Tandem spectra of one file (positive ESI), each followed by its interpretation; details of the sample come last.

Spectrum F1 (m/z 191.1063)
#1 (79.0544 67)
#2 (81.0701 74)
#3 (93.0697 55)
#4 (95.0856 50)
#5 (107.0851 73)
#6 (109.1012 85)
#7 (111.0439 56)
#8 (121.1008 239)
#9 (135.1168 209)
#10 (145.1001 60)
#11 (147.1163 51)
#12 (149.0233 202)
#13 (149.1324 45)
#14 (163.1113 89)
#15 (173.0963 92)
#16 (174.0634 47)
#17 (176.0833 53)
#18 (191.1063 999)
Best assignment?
Mass differences fit H2O to 173.0963, CO to 163.1113, CO2 to 147.1163, CH2O2 to 145.1001. Main product ions: 173.0963 C12H13O+, 163.1113 C11H15O+, 135.1168 C10H15+, 121.1008 C9H13+, 109.1012 C8H13+, 81.0701 C6H9+. Likely formula C12H14O2 ([M+H]+, ion C12H15O2+). Confidence 0.73. Retention time: 6.9 min.

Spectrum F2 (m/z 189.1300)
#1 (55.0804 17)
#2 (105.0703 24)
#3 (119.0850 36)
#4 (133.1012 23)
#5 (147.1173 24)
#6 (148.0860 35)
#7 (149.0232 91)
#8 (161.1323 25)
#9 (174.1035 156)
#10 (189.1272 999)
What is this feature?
Likely formula C13H16O ([M+H]+, ion C13H17O+). Confidence 0.75. Retention time: 7.8 min.

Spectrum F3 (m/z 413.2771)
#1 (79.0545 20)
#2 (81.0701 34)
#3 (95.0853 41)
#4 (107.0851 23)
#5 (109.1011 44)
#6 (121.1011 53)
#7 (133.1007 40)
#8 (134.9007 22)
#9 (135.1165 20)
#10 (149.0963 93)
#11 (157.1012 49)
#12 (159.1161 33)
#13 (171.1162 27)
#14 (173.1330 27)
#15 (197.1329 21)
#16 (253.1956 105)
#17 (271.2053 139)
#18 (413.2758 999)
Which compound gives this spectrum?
Likely formula C23H38N2O3 ([M+Na]+, ion C23H38N2NaO3+). Class: Carboxylic acids and derivatives. Another ion of the same compound would help confirm this. Confidence 0.89. Retention time: 6.2 min.

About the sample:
Organism: Mus musculus
Mass spectrometer: Q Exactive
This injection: extract: methanol-water (1:1); material: stool; sleep: ad libitum; time: post stress; treatment: BBS (control); strain: C57BL/6N; method: C18 reverse phase, positive mode, Q Exactive; latitude and longitude as deposited: 42.06 N, 87.67 W
Data set: ONR Primary - Stool
